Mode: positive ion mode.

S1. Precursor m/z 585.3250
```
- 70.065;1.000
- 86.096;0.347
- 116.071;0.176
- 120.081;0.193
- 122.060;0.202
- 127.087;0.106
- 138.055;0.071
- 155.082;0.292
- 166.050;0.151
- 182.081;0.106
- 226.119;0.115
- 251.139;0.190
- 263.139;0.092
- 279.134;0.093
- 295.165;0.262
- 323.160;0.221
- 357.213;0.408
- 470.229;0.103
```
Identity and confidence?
Best ion formula, uncertain: C26H45N6O9+. Confidence 0.52. Eluted at 143 s.
Chance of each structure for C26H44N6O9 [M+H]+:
  CC(C)CC(NC(=O)C(CCC(N)=O)NC(=O)C1CCCN1C(=O)C(N)C(C)C)C(=O)NC(CCC(=O)O)C(=O)O, p=6%
  CCC(C)C(N)C(=O)NC(CC(=O)O)C(=O)N1CCCC1C(=O)NC(CCC(N)=O)C(=O)NC(CC(C)C)C(=O)O (in silico), p=5%
  other, p=89%
Annotated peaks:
  470.229 C25H32N3O6+
  323.160 C16H23N2O5+
  295.165 C15H23N2O4+
  279.134 C14H19N2O4+
  263.139 C14H19N2O3+
  251.139 C13H19N2O3+
  226.119 C10H16N3O3+
  182.081 C9H12NO3+
  166.050 C8H8NO3+
  155.082 C7H11N2O2+
  138.055 C7H8NO2+
  127.087 C6H11N2O+
  122.060 C7H8NO+
  120.081 C8H10N+
  116.071 C5H10NO2+
  86.096 C5H12N+
  70.065 C4H8N+

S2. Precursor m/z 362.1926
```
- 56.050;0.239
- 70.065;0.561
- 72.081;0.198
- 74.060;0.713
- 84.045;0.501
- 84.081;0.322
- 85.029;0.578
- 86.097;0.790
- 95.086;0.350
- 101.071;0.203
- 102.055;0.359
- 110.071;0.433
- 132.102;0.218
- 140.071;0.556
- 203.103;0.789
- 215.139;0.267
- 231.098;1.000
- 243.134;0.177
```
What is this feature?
[M+H]+ of C15H27N3O7; a weak lead is Thr-Glu-Ile, CCC(C)C(NC(=O)C(CCC(=O)O)NC(=O)C(N)C(C)O)C(=O)O or something close to it. Likely class: Polypeptides. Confidence 0.51. Eluted at 128 s.
Chance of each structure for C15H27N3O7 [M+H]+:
  Thr-Glu-Leu, CC(C)CC(NC(=O)C(CCC(=O)O)NC(=O)C(N)C(C)O)C(=O)O, p=25%
  Thr-Glu-Ile, CCC(C)C(NC(=O)C(CCC(=O)O)NC(=O)C(N)C(C)O)C(=O)O, p=9%
  other, p=66%
Annotated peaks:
  243.134 C11H19N2O4+
  231.098 C9H15N2O5+
  215.139 C10H19N2O3+
  203.103 C8H15N2O4+
  140.071 C7H10NO2+
  132.102 C6H14NO2+
  110.071 C5H8N3+
  102.055 C4H8NO2+
  101.071 C4H9N2O+
  95.086 C7H11+
  86.097 C5H12N+
  85.029 C4H5O2+
  84.081 C5H10N+
  84.045 C4H6NO+
  74.060 C3H8NO+
  72.081 C4H10N+
  70.065 C4H8N+
  56.050 C3H6N+

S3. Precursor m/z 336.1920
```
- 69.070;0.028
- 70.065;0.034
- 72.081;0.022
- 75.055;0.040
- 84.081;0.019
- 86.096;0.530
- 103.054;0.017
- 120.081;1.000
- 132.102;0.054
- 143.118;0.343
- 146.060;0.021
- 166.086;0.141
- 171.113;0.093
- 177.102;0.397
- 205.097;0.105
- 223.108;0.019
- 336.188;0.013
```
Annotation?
[M+H]+ of C17H25N3O4; a weak lead is Gly-Leu-Phe, CC(C)CC(NC(=O)CN)C(=O)NC(Cc1ccccc1)C(=O)O or something close to it. Confidence 0.52. Eluted at 141 s.
Chance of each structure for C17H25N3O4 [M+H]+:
  Gly-Leu-Phe, CC(C)CC(NC(=O)CN)C(=O)NC(Cc1ccccc1)C(=O)O, p=29%
  Gly-Phe-Leu, CC(C)CC(NC(=O)C(Cc1ccccc1)NC(=O)CN)C(=O)O, p=5%
  Gly-Phe-Ile, CCC(C)C(NC(=O)C(Cc1ccccc1)NC(=O)CN)C(=O)O, p=5%
  Gly-Ile-Phe, CCC(C)C(NC(=O)CN)C(=O)NC(Cc1ccccc1)C(=O)O, p=5%
  other, p=56%
Annotated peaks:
  205.097 C11H13N2O2+
  177.102 C10H13N2O+
  171.113 C8H15N2O2+
  166.086 C9H12NO2+
  143.118 C7H15N2O+
  132.102 C6H14NO2+
  120.081 C8H10N+
  86.096 C5H12N+
  75.055 C2H7N2O+

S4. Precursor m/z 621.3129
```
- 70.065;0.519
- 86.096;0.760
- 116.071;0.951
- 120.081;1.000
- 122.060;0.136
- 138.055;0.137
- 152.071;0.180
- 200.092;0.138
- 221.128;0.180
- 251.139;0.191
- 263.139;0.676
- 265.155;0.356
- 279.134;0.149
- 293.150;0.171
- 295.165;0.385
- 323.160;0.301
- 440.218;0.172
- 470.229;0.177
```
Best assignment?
C30H45N4O10+; most likely C30H44N4O10 as [M+H]+. No structure assigned. Confidence 0.87. Eluted at 141 s.
Annotated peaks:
  470.229 C25H32N3O6+
  440.218 C24H30N3O5+
  323.160 C16H23N2O5+
  295.165 C15H23N2O4+
  293.150 C15H21N2O4+
  279.134 C14H19N2O4+
  265.155 C14H21N2O3+
  263.139 C14H19N2O3+
  251.139 C13H19N2O3+
  221.128 C12H17N2O2+
  200.092 C9H14NO4+
  152.071 C8H10NO2+
  138.055 C7H8NO2+
  122.060 C7H8NO+
  120.081 C8H10N+
  116.071 C5H10NO2+
  86.096 C5H12N+
  70.065 C4H8N+

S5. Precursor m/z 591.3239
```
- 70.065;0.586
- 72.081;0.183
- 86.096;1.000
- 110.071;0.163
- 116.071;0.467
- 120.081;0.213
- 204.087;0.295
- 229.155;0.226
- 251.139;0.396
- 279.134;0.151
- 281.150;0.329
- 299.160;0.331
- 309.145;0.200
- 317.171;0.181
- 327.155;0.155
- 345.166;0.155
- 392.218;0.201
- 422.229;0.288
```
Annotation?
C26H47N4O11+; most likely C26H46N4O11 as [M+H]+. No structure assigned. Confidence 0.74. Eluted at 140 s.
Annotated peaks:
  345.166 C15H25N2O7+
  327.155 C15H23N2O6+
  317.171 C14H25N2O6+
  309.145 C15H21N2O5+
  299.160 C14H23N2O5+
  281.150 C14H21N2O4+
  279.134 C14H19N2O4+
  251.139 C13H19N2O3+
  229.155 C11H21N2O3+
  204.087 C8H14NO5+
  120.081 C8H10N+
  116.071 C5H10NO2+
  110.071 C5H8N3+
  86.096 C5H12N+
  72.081 C4H10N+
  70.065 C4H8N+

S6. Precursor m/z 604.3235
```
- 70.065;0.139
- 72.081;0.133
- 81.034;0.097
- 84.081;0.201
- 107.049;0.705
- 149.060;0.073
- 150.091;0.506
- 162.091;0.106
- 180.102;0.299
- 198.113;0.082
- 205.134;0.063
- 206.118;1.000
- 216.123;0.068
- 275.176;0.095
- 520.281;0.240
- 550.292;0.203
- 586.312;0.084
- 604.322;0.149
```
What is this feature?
Best ion formula, uncertain: C31H46N3O9+. Confidence 0.59. Eluted at 137 s.
Chance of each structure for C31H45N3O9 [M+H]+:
  O=C(CCc1ccc(O)cc1)NCCCN(CCCCNCC(=O)C(O)C(O)C(O)CO)C(=O)CCc1ccc(O)cc1 (in silico), p=14%
  other, p=86%
Annotated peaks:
  604.322 C31H46N3O9+ (precursor)
  586.312 C31H44N3O8+
  550.292 C31H40N3O6+
  520.281 C30H38N3O5+
  275.176 C16H23N2O2+
  216.123 C10H18NO4+
  206.118 C12H16NO2+
  205.134 C12H17N2O+
  198.113 C10H16NO3+
  180.102 C10H14NO2+
  162.091 C10H12NO+
  150.091 C9H12NO+
  149.060 C9H9O2+
  107.049 C7H7O+
  84.081 C5H10N+
  81.034 C5H5O+
  72.081 C4H10N+
  70.065 C4H8N+

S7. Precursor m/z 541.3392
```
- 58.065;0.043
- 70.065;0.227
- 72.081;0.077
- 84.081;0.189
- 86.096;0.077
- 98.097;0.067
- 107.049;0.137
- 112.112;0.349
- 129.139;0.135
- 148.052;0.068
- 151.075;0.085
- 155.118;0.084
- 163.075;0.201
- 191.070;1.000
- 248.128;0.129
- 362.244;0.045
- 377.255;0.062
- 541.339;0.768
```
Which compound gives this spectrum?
C30H45N4O5+; most likely C30H44N4O5 as [M+H]+. No structure assigned. Confidence 0.88. Eluted at 135 s.
Annotated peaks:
  541.339 C30H45N4O5+ (precursor)
  377.255 C20H33N4O3+
  362.244 C20H32N3O3+
  248.128 C14H18NO3+
  191.070 C11H11O3+
  163.075 C10H11O2+
  155.118 C8H15N2O+
  151.075 C9H11O2+
  129.139 C7H17N2+
  112.112 C7H14N+
  107.049 C7H7O+
  98.097 C6H12N+
  86.096 C5H12N+
  84.081 C5H10N+
  72.081 C4H10N+
  70.065 C4H8N+
  58.065 C3H8N+

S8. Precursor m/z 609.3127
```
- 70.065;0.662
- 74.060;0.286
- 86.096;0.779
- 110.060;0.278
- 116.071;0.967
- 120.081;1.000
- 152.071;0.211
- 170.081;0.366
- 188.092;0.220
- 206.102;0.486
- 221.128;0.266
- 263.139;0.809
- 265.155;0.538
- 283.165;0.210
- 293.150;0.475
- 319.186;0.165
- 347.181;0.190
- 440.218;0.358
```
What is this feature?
C29H45N4O10+; most likely C29H44N4O10 as [M+H]+. No structure assigned. Likely class: Carboxylic acids and derivatives. Confidence 0.89. Eluted at 142 s.
Annotated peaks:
  347.181 C15H27N2O7+
  319.186 C14H27N2O6+
  293.150 C15H21N2O4+
  283.165 C14H23N2O4+
  265.155 C14H21N2O3+
  263.139 C14H19N2O3+
  221.128 C12H17N2O2+
  206.102 C8H16NO5+
  188.092 C8H14NO4+
  170.081 C8H12NO3+
  152.071 C8H10NO2+
  120.081 C8H10N+
  116.071 C5H10NO2+
  110.060 C6H8NO+
  86.096 C5H12N+
  74.060 C3H8NO+
  70.065 C4H8N+

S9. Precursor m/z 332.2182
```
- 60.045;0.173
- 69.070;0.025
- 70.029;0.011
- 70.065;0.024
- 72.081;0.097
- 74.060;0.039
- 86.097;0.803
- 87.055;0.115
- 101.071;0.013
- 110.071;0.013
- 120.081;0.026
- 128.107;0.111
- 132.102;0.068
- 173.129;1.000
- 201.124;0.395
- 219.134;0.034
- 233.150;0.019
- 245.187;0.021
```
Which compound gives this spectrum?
[M+H]+ of C15H29N3O5; a weak lead is Ser-Ile-Leu, CCC(C)C(NC(=O)C(N)CO)C(=O)NC(CC(C)C)C(=O)O or something close to it. Likely class: Carboxylic acids and derivatives. Confidence 0.51. Eluted at 139 s.
Chance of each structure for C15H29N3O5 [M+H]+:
  Ser-Ile-Ile, CCC(C)C(NC(=O)C(NC(=O)C(N)CO)C(C)CC)C(=O)O, p=16%
  Ser-Ile-Leu, CCC(C)C(NC(=O)C(N)CO)C(=O)NC(CC(C)C)C(=O)O, p=10%
  Ser-Leu-Leu, CC(C)CC(NC(=O)C(CC(C)C)NC(=O)C(N)CO)C(=O)O, p=4%
  Ser-Leu-Ile, CCC(C)C(NC(=O)C(CC(C)C)NC(=O)C(N)CO)C(=O)O, p=4%
  other, p=66%
Annotated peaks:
  201.124 C9H17N2O3+
  173.129 C8H17N2O2+
  132.102 C6H14NO2+
  128.107 C7H14NO+
  87.055 C3H7N2O+
  86.097 C5H12N+
  72.081 C4H10N+
  60.045 C2H6NO+

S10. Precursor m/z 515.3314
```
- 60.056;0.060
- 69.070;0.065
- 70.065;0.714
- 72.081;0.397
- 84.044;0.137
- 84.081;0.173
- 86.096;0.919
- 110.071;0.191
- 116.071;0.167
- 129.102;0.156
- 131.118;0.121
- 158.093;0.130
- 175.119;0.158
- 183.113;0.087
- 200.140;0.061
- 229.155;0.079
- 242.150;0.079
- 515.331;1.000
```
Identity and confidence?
Best ion formula, uncertain: C22H43N8O6+. Confidence 0.52. Eluted at 126 s.
Annotated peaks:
  515.331 C22H43N8O6+ (precursor)
  242.150 C11H20N3O3+
  229.155 C11H21N2O3+
  200.140 C9H18N3O2+
  183.113 C9H15N2O2+
  175.119 C6H15N4O2+
  158.093 C6H12N3O2+
  131.118 C6H15N2O+
  129.102 C6H13N2O+
  116.071 C5H10NO2+
  110.071 C5H8N3+
  86.096 C5H12N+
  84.081 C5H10N+
  84.044 C4H6NO+
  72.081 C4H10N+
  70.065 C4H8N+
  69.070 C5H9+

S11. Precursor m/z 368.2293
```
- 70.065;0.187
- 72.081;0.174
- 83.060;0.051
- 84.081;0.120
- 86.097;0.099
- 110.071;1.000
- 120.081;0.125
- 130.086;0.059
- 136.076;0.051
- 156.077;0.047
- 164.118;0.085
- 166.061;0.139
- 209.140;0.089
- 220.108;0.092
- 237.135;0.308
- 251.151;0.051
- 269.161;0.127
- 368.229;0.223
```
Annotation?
C17H30N5O4+; most likely C17H29N5O4 as [M+H]+. No structure assigned. Likely class: Polypeptides. Confidence 0.94. Eluted at 130 s.
Chance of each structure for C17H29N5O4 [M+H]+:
  CCC(C)C(NC(=O)C(Cc1cnc[nH]1)NC(=O)C(N)C(C)C)C(=O)O, p=14%
  CC(C)CC(NC(=O)C(Cc1cnc[nH]1)NC(=O)C(N)C(C)C)C(=O)O, p=7%
  other, p=79%
Annotated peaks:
  368.229 C17H30N5O4+ (precursor)
  269.161 C12H21N4O3+
  251.151 C12H19N4O2+
  237.135 C11H17N4O2+
  220.108 C11H14N3O2+
  209.140 C10H17N4O+
  166.061 C7H8N3O2+
  164.118 C9H14N3+
  156.077 C6H10N3O2+
  136.076 C8H10NO+
  130.086 C6H12NO2+
  120.081 C8H10N+
  110.071 C5H8N3+
  86.097 C5H12N+
  84.081 C5H10N+
  83.060 C4H7N2+
  72.081 C4H10N+
  70.065 C4H8N+

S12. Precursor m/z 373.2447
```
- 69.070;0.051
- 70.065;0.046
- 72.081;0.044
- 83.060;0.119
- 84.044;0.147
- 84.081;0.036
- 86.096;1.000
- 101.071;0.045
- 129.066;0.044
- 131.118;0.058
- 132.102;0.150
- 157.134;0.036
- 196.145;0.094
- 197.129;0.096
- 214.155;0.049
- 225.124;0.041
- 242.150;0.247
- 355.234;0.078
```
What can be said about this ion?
[M+H]+ of C17H32N4O5; a weak lead is Gln-Leu-Ile, CCC(C)C(NC(=O)C(CC(C)C)NC(=O)C(N)CCC(N)=O)C(=O)O or something close to it. Likely class: Carboxylic acids and derivatives. Confidence 0.51. Eluted at 138 s.
Annotated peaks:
  355.234 C17H31N4O4+
  242.150 C11H20N3O3+
  225.124 C11H17N2O3+
  214.155 C10H20N3O2+
  197.129 C10H17N2O2+
  196.145 C10H18N3O+
  132.102 C6H14NO2+
  131.118 C6H15N2O+
  129.066 C5H9N2O2+
  101.071 C4H9N2O+
  86.096 C5H12N+
  84.044 C4H6NO+
  83.060 C4H7N2+
  72.081 C4H10N+
  70.065 C4H8N+
  69.070 C5H9+

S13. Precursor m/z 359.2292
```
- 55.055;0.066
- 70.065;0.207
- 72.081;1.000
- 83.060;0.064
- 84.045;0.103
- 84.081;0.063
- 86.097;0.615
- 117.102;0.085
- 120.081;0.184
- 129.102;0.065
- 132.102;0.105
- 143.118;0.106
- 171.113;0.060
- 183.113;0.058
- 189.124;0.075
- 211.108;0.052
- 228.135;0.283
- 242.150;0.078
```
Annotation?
[M+H]+ of C16H30N4O5; a weak lead is Leu-Gln-Val, CC(C)CC(N)C(=O)NC(CCC(N)=O)C(=O)NC(C(=O)O)C(C)C or something close to it. Confidence 0.52. Eluted at 135 s.
Chance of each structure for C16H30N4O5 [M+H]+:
  Leu-Gln-Val, CC(C)CC(N)C(=O)NC(CCC(N)=O)C(=O)NC(C(=O)O)C(C)C, p=7%
  Val-Gln-Ile, CCC(C)C(NC(=O)C(CCC(N)=O)NC(=O)C(N)C(C)C)C(=O)O, p=5%
  Val-Gln-Leu, CC(C)CC(NC(=O)C(CCC(N)=O)NC(=O)C(N)C(C)C)C(=O)O, p=4%
  other, p=84%
Annotated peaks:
  242.150 C11H20N3O3+
  228.135 C10H18N3O3+
  211.108 C10H15N2O3+
  189.124 C8H17N2O3+
  183.113 C9H15N2O2+
  171.113 C8H15N2O2+
  143.118 C7H15N2O+
  132.102 C6H14NO2+
  129.102 C6H13N2O+
  120.081 C8H10N+
  117.102 C5H13N2O+
  86.097 C5H12N+
  84.081 C5H10N+
  84.045 C4H6NO+
  83.060 C4H7N2+
  72.081 C4H10N+
  70.065 C4H8N+
  55.055 C4H7+

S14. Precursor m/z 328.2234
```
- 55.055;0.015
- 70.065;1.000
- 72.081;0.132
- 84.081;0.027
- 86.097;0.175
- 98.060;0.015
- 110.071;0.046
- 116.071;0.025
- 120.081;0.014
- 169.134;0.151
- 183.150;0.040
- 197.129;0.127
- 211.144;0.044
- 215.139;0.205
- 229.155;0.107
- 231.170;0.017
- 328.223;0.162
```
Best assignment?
[M+H]+ of C16H29N3O4; a weak lead is CCC(C)C(NC(=O)C1CCCN1C(=O)C(N)C(C)C)C(=O)O or something close to it. Confidence 0.52. Eluted at 137 s.
Chance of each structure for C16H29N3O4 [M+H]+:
  Ile-Pro-Val, CCC(C)C(N)C(=O)N1CCCC1C(=O)NC(C(=O)O)C(C)C, p=28%
  Leu-Pro-Val, CC(C)CC(N)C(=O)N1CCCC1C(=O)NC(C(=O)O)C(C)C, p=10%
  CCC(C)C(NC(=O)C1CCCN1C(=O)C(N)C(C)C)C(=O)O, p=3%
  other, p=59%
Annotated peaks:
  328.223 C16H30N3O4+ (precursor)
  229.155 C11H21N2O3+
  215.139 C10H19N2O3+
  211.144 C11H19N2O2+
  197.129 C10H17N2O2+
  169.134 C9H17N2O+
  110.071 C5H8N3+
  86.097 C5H12N+
  72.081 C4H10N+
  70.065 C4H8N+

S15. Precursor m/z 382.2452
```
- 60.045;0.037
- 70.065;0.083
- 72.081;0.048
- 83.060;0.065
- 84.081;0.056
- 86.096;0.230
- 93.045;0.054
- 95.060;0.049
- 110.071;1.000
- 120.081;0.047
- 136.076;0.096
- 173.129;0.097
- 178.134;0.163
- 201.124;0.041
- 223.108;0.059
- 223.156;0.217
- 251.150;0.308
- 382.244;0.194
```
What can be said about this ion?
[M+H]+ of C18H31N5O4; a weak lead is CCC(C)C(NC(=O)C(Cc1cnc[nH]1)NC(=O)C(N)CC(C)C)C(=O)O or something close to it. Likely class: Polypeptides. Confidence 0.52. Eluted at 134 s.
Annotated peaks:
  382.244 C18H32N5O4+ (precursor)
  251.150 C12H19N4O2+
  223.156 C11H19N4O+
  223.108 C11H15N2O3+
  201.124 C9H17N2O3+
  178.134 C10H16N3+
  173.129 C8H17N2O2+
  136.076 C8H10NO+
  120.081 C8H10N+
  110.071 C5H8N3+
  95.060 C5H7N2+
  93.045 C5H5N2+
  86.096 C5H12N+
  84.081 C5H10N+
  83.060 C4H7N2+
  72.081 C4H10N+
  70.065 C4H8N+

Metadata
Organism: Mus musculus
Instrument: Q Exactive
Preparation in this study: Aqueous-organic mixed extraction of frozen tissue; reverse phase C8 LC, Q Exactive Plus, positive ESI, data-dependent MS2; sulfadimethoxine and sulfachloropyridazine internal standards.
Sample: time: 12 days post infection; method: reverse phase C8, positive ESI, Q Exactive Plus, ddMS2; material: colon contents; treatment: uninfected control
Title: Mice GIMap Large-Intestine Positive
Accession: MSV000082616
